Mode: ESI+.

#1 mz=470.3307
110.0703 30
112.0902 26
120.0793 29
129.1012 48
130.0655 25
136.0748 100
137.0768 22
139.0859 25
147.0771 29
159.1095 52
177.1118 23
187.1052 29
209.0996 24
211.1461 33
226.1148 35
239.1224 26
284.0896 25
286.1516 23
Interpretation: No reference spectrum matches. No formula scored well. Small ions: 130.0655 C9H8N+, 110.0703 C5H8N3+. It comes off at 2.5 min.

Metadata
Organism: Homo sapiens
MS platform: maXis
Preparation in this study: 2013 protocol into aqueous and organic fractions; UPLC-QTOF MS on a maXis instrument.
Method: organic extract, maXis
Material: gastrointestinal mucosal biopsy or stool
Project: Human dataset
